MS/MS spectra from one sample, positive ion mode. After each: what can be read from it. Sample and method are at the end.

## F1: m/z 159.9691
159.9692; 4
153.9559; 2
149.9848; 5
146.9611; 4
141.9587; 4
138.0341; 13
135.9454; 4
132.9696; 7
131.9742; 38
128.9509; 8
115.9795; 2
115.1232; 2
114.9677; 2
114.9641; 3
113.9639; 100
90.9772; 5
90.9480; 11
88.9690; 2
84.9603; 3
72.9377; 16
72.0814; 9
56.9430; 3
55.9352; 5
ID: Reads as inorganic or metal-containing ion. Estimated probability 0.80. RT 154 s.

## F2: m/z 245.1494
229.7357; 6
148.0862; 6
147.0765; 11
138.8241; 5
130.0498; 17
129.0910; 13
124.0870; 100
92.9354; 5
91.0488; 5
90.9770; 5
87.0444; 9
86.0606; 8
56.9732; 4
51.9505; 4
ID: Ion formula C11H21N2O4+; adduct and structure open. A better scan would help confirm this. RT 141 s.

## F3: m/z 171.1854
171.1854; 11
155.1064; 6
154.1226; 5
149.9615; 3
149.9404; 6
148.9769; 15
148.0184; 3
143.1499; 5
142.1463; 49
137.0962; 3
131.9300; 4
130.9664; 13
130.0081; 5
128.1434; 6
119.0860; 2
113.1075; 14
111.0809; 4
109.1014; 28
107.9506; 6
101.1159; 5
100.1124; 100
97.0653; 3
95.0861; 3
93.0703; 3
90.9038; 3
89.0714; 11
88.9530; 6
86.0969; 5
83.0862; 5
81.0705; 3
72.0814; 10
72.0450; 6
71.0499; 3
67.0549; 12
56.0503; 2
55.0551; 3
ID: Ion C10H23N2+, likely [M+H]+ of C10H22N2; structure open. Estimated probability 0.85. RT 152 s.
Assigned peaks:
67.0549 = C5H7+
72.0814 = C4H10N+ (C6H13N lost)
83.0862 = C6H11+ (C4H12N2 lost)
86.0969 = C5H12N+ (C5H11N lost)
100.1124 = C6H14N+ (C4H9N lost)
113.1075 = C6H13N2+ (C4H10 lost)
128.1434 = C8H18N+ (C2H5N lost)
171.1854 = precursor

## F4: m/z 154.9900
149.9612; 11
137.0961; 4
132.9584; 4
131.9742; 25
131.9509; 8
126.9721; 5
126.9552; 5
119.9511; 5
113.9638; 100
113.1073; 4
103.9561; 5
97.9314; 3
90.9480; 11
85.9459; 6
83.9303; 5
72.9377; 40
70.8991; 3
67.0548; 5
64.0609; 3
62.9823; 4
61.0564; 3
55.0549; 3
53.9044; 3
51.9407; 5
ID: Reads as inorganic or metal-containing ion. Estimated probability 0.80. RT 147 s.

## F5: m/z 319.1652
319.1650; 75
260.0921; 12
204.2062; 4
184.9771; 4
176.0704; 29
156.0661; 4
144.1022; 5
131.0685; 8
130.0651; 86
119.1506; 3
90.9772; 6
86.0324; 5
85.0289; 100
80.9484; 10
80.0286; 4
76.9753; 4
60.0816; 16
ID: [M+H]+ of C17H22N2O4; best candidate, uncertain: C[N+](C)(C)CC(CC(=O)[O-])OC(=O)Cc1c[nH]c2ccccc12. Likely class: Indoles and derivatives. Estimated probability 0.61. RT 154 s.
Assigned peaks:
60.0816 = C3H10N+
85.0289 = C4H5O2+
130.0651 = C9H8N+
144.1022 = C7H14NO2+
156.0661 = C7H10NO3+
176.0704 = C10H10NO2+
260.0921 = C14H14NO4+ (C3H9N lost)
319.1650 = precursor
Candidates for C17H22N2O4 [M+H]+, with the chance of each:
C[N+](C)(C)CC(CC(=O)[O-])OC(=O)Cc1c[nH]c2ccccc12, p=0.61
none of these, p=0.39

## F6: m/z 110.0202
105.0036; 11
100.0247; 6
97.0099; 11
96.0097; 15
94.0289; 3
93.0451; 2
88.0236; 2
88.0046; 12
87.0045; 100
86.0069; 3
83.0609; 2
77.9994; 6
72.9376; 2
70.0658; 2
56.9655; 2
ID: Reads as magnesium adduct ion (MgC2H4N3O+). Estimated probability 0.91. RT 139 s.

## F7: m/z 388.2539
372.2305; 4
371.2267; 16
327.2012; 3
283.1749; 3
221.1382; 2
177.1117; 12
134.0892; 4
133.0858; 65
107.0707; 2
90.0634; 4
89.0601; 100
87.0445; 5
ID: Likely Octaethylene glycol, OCCOCCOCCOCCOCCOCCOCCOCCO (C16H34O9, [M+NH4]+). Likely class: Organooxygen compounds. Estimated probability 0.89. RT 141 s.
Assigned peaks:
87.0445 = C4H7O2+
89.0601 = C4H9O2+
133.0858 = C6H13O3+
177.1117 = C8H17O4+
371.2267 = C16H35O9+ (NH3 lost)
Candidates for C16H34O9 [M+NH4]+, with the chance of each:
Octaethylene glycol, OCCOCCOCCOCCOCCOCCOCCOCCO, p=0.89
none of these, p=0.11

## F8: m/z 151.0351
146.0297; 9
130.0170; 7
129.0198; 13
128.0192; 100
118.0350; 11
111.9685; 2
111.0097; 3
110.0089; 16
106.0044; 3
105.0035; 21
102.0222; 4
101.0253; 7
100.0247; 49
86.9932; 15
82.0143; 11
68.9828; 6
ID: Reads as magnesium adduct ion (MgC5H7N2O2+). Estimated probability 0.79. RT 151 s.

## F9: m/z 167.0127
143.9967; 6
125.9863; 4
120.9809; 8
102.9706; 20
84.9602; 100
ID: Reads as inorganic or metal-containing ion. Estimated probability 0.80. RT 152 s.

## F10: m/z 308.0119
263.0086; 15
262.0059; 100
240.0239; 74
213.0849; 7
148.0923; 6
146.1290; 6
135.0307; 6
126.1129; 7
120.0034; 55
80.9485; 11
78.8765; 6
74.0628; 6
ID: Neutral losses: CH2O2 to 262.0059. Formula: undetermined. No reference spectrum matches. RT 149 s.

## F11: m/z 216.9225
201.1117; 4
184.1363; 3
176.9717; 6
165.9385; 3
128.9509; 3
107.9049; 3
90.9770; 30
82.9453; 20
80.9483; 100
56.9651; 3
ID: Reads as salt cluster ion (C2O2ClF3Na3+). Estimated probability 0.97. RT 142 s.

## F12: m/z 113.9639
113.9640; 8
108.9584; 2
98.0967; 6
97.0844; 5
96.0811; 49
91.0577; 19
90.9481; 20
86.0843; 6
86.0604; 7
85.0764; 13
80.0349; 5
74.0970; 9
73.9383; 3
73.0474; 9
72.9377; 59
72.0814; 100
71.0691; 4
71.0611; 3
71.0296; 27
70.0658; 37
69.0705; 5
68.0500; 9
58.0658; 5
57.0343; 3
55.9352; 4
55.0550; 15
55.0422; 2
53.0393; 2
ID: Reads as iron adduct ion (FeC2H4NO+). A better scan would help confirm this. Estimated probability 0.95. RT 151 s.

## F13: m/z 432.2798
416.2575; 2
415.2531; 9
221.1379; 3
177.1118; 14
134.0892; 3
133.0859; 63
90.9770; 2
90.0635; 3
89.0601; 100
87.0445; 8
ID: Likely Nonaethylene glycol, OCCOCCOCCOCCOCCOCCOCCOCCOCCO (C18H38O10, [M+NH4]+). Likely class: Organooxygen compounds. Estimated probability 0.87. RT 148 s.
Assigned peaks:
87.0445 = C4H7O2+
89.0601 = C4H9O2+
133.0859 = C6H13O3+
177.1118 = C8H17O4+
415.2531 = C18H39O10+ (NH3 lost)
Candidates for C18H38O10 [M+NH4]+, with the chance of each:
Nonaethylene glycol, OCCOCCOCCOCCOCCOCCOCCOCCOCCO, p=0.87
none of these, p=0.13

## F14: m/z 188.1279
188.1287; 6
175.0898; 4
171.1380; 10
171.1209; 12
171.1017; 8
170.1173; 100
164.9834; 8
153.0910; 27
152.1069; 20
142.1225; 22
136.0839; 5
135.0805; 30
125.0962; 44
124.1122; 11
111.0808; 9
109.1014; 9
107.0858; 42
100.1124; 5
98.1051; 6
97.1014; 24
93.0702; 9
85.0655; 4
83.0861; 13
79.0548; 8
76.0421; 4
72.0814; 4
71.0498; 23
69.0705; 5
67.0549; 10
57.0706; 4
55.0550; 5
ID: [M+H]+ of C9H17NO3; best candidate, uncertain: 9-amino-9-oxononanoic acid, NC(=O)CCCCCCCC(=O)O. Likely class: Fatty Acyls. Estimated probability 0.51. RT 150 s.
Assigned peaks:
55.0550 = C4H7+
57.0706 = C4H9+
67.0549 = C5H7+
69.0705 = C5H9+
71.0498 = C4H7O+
72.0814 = C4H10N+
79.0548 = C6H7+
83.0861 = C6H11+
85.0655 = C5H9O+
93.0702 = C7H9+ (C2H9NO3 lost)
97.1014 = C7H13+ (C2H5NO3 lost)
100.1124 = C6H14N+ (C3H4O3 lost)
107.0858 = C8H11+ (CH7NO3 lost)
109.1014 = C8H13+ (CH5NO3 lost)
111.0808 = C7H11O+ (C2H7NO2 lost)
124.1122 = C8H14N+ (CH2O2 + H2O lost)
125.0962 = C8H13O+ (CH5NO2 lost)
135.0805 = C9H11O+ (2 H2O + NH3 lost)
142.1225 = C8H16NO+ (CH2O2 lost)
152.1069 = C9H14NO+ (2 H2O lost)
153.0910 = C9H13O2+ (H2O + NH3 lost)
170.1173 = C9H16NO2+ (H2O lost)
171.1017 = C9H15O3+ (NH3 lost)
188.1287 = precursor
Candidates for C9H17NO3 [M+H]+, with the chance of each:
9-amino-9-oxononanoic acid, NC(=O)CCCCCCCC(=O)O, p=0.51
8-amino-7-oxononanoic acid, CC(N)C(=O)CCCCCC(=O)O, p=0.07
8-amino-2-methyl-8-oxooctanoic acid, CC(CCCCCC(N)=O)C(=O)O, p=0.05
none of these, p=0.37

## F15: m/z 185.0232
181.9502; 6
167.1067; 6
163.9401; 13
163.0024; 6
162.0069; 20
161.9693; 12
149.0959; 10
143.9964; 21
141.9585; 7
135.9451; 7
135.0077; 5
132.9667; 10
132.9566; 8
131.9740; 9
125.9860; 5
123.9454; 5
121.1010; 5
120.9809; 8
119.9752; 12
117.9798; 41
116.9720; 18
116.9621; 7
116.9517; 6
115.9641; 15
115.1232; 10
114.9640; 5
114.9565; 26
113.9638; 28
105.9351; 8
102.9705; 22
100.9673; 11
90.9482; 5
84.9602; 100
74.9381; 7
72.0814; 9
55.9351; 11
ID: Reads as inorganic or metal-containing ion. Estimated probability 0.80. RT 141 s.

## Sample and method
Source: Homo sapiens
Instrument: Q Exactive
Study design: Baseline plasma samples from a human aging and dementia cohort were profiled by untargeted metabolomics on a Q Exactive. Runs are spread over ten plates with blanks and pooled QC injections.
Material: blood plasma
Project: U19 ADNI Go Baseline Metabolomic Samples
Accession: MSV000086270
